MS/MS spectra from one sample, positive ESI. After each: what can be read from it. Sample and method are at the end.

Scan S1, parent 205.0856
S (over 33%): m/z 149.0222 [C8H5O3+ (loss of C4H8)]
M (8 to 33%): m/z 121.0258
W (up to 8%): m/z 65.0382 [C5H5+ (loss of C7H8O3)], 84.9955, 93.0307, 118.0890, 128.9565, 172.1078
Result: Likely Monobutyl phthalate, CCCCOC(=O)c1ccccc1C(=O)O or a close isomer (C12H14O4, [M+H-H2O]+). Class: Benzene and substituted derivatives. Confidence 0.81. RT = 219 s.
Possible structures for C12H14O4 [M+H-H2O]+ (probability): Monobutyl phthalate, CCCCOC(=O)c1ccccc1C(=O)O: 38%; other: 62%

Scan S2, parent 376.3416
S (over 33%): m/z 256.9650, 341.3055 [C21H41O3+ (loss of H2O + NH3)], 359.3163 [C21H43O4+ (loss of NH3)]
M (8 to 33%): m/z 267.2678 [C18H35O+ (loss of C3H11NO3)], 274.9738
W (up to 8%): m/z 57.0724, 71.0859 [C5H11+], 81.0710, 83.0868, 85.1013, 95.0857, 97.0999, 109.1010, 123.1162, 249.2558, 285.2789 [C18H37O2+ (loss of C3H9NO2)], 316.9121, 317.0254
Result: C21H46NO4+; most likely C21H42O4 as [M+NH4]+. No structure assigned. Class: Glycerolipids. Confidence 0.98. RT = 225 s

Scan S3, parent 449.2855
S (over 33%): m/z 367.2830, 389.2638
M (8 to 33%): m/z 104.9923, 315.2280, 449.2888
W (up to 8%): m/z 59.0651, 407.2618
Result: Neutral losses: C2H4O2 to 389.2638. Formula candidates: C21H41N2O8+, score 0.11. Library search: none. RT = 194 s

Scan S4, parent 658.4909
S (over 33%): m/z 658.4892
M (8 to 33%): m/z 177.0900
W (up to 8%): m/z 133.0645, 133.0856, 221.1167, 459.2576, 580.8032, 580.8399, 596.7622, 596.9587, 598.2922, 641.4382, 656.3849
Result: Formula candidates: C36H68NO9+, score 0.25. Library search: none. RT = 229 s

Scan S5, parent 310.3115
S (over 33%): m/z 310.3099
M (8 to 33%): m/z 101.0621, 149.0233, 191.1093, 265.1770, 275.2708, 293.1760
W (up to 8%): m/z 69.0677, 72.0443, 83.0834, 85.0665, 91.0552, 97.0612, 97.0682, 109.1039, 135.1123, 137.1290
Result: Best ion formula, uncertain: C20H40NO+. A better scan would help confirm this. RT = 220 s

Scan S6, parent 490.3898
S (over 33%): m/z 100.1116 [C6H14N+], 455.3394, 490.3879 [C30H52NO4+ precursor]
M (8 to 33%): m/z 217.1051, 313.2748 [C19H37O3+ (loss of C11H15NO)], 391.2881
W (up to 8%): m/z 55.0591, 83.0848 [C6H11+], 88.1120, 143.0719, 149.0191, 185.0818, 257.2507, 384.3881, 389.2540, 441.3107, 473.3427
Result: C30H52NO4+; most likely C30H51NO4 as [M+H]+. No structure assigned. Class: Steroids and steroid derivatives. Confidence 0.74. RT = 205 s

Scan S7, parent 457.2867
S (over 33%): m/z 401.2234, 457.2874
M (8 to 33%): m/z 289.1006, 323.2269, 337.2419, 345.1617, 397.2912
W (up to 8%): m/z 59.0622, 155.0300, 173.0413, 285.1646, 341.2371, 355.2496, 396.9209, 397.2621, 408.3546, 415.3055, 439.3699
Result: Neutral losses: C4H8 to 401.2234, C2H4O2 to 397.2621. Formula: undetermined. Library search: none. RT = 228 s

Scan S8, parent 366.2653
S (over 33%): m/z 88.0761 [C4H10NO+], 88.1122 [C5H14N+]
M (8 to 33%): m/z 366.2636 [C21H36NO4+ precursor]
W (up to 8%): m/z 279.0938, 331.2544
Result: Best ion formula, uncertain: C21H36NO4+. Confidence 0.85. RT = 204 s

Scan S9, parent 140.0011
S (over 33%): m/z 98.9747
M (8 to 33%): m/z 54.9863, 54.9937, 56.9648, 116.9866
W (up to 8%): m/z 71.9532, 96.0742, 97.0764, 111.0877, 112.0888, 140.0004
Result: Likely inorganic or metal-containing ion. Confidence 0.80. RT = 212 s

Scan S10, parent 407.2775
S (over 33%): m/z 407.2774 [C22H40NaO5+ precursor]
M (8 to 33%): m/z 363.2876 [C21H40NaO3+ (loss of CO2)]
W (up to 8%): m/z 155.0098, 256.9606, 375.3245, 389.3329
Result: Best ion formula, uncertain: C22H40NaO5+. Confidence 0.63. RT = 235 s

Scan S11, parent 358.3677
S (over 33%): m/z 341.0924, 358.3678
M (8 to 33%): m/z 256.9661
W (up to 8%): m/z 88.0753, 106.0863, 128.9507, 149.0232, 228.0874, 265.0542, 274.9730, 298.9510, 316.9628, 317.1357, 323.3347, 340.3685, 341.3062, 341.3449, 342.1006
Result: Best ion formula, uncertain: C22H48NO2+. RT = 214 s

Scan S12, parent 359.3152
S (over 33%): m/z 341.3048 [C21H41O3+ (loss of H2O)]
M (8 to 33%): m/z 57.0701 [C4H9+], 267.2672 [C18H35O+ (loss of C3H8O3)], 342.0964, 359.3180 [C21H43O4+ precursor]
W (up to 8%): m/z 71.0862 [C5H11+], 81.0699, 95.0845 [C7H11+], 109.0996, 214.9531, 249.2572 [C18H33+ (loss of C3H10O4)], 256.9630, 285.2820, 298.9537, 299.3142, 301.1424, 341.3650, 342.3100
Result: Probably MG 18:0, C21H42O4, as [M+H]+. Confidence 0.73. RT = 225 s

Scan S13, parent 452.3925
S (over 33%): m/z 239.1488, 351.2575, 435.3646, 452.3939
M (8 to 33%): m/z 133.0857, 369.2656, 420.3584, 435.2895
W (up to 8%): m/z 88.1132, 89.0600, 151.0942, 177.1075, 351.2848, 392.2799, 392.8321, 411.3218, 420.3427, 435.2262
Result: Neutral losses: NH3 to 435.3646. By mass alone: 89.0600 C4H9O2+, 88.1132 C5H14N+. Formula: undetermined. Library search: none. RT = 221 s

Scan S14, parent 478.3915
S (over 33%): m/z 88.1126 [C5H14N+], 478.3895 [C29H52NO4+ precursor]
M (8 to 33%): m/z 88.0757 [C4H10NO+]
W (up to 8%): m/z 391.2883
Result: Best ion formula, uncertain: C29H52NO4+. A better scan would help confirm this. Confidence 0.85. RT = 205 s

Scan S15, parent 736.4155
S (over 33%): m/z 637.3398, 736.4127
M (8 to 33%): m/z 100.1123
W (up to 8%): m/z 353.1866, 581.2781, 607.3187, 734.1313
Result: By mass alone: 100.1123 C6H14N+. Formula candidates: C35H62NO15+, score 0.19. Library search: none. RT = 206 s

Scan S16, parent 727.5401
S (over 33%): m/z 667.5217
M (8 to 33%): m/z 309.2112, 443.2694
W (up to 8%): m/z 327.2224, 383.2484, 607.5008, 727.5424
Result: Formula candidates: C40H76N2O7P+, score 0.12. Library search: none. RT = 193 s

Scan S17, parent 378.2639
S (over 33%): m/z 100.1116 [C6H14N+]
M (8 to 33%): m/z 83.0860 [C6H11+], 256.9636, 257.9677, 343.3091, 361.3286, 378.2658 [C22H36NO4+ precursor]
W (up to 8%): m/z 149.0229 [C8H5O3+], 214.9519, 274.9757, 275.0085, 275.9792, 276.9324, 279.0939, 282.2798, 297.0081, 337.2430, 355.2516
Result: C22H36NO4+; most likely C22H35NO4 as [M+H]+. No structure assigned. Class: Benzene and substituted derivatives. Confidence 0.81. RT = 217 s

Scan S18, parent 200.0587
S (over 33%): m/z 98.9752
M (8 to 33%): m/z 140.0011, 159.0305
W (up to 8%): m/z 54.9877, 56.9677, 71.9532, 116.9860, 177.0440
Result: Likely calcium adduct ion: CaC7H14NO3+. Confidence 0.58. RT = 214 s

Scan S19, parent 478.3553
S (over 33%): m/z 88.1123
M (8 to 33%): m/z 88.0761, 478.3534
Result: Formula candidates: C28H48NO5+, score 0.67; C25H52NO5S+, score 0.11. The first would be C28H47NO5 as [M+H]+. If C28H48NO5+: fragment formulas: 88.1123 C5H14N+, 88.0761 C4H10NO+. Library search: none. RT = 215 s

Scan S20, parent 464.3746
S (over 33%): m/z 74.0968 [C4H12N+], 464.3761 [C28H50NO4+ precursor]
M (8 to 33%): m/z 171.1407, 177.0904 [C11H13O2+], 447.1171
W (up to 8%): m/z 88.1152
Result: Best ion formula, uncertain: C28H50NO4+. Class: Steroids and steroid derivatives. A better scan would help confirm this. Confidence 0.73. RT = 207 s

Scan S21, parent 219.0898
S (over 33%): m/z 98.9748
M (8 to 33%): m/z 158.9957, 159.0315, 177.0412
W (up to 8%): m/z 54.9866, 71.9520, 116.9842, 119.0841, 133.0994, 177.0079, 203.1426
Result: Likely metal adduct ion. Confidence 0.71. RT = 230 s

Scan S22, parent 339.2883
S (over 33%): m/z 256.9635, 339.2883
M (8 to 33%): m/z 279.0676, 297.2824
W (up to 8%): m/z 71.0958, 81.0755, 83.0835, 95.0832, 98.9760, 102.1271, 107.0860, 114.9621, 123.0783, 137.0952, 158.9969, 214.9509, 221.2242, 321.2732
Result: By mass alone: 107.0860 C8H11+, 102.1271 C6H16N+. Formula: undetermined. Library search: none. RT = 204 s

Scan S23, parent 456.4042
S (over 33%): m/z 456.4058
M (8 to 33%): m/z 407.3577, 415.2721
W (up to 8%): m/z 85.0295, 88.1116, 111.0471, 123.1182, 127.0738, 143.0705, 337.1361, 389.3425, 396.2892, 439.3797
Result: By mass alone: 123.1182 C9H15+, 88.1116 C5H14N+, 85.0295 C4H5O2+. Formula: undetermined. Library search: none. RT = 207 s

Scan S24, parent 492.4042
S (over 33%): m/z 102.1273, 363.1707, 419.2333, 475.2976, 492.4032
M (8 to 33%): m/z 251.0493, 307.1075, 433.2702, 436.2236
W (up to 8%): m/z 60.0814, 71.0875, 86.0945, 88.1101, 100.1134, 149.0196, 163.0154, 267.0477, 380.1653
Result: By mass alone: 102.1273 C6H16N+, 100.1134 C6H14N+. Formula: undetermined. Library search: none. RT = 216 s

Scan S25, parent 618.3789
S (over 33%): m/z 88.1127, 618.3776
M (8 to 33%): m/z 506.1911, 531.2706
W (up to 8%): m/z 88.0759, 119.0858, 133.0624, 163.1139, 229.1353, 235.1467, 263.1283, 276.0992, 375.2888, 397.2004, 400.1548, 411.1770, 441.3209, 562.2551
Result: By mass alone: 119.0858 C9H11+, 88.1127 C5H14N+, 88.0759 C4H10NO+. Formula: undetermined. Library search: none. RT = 213 s

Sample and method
Source: Ovis aries
Treatment: gestational BPA
Material: plasma
Dose: high
Project: Metabolomics Workbench ST000686 - GNPS - Lipodomics and Gestational bisphenol A (BPA) exposure
Keywords: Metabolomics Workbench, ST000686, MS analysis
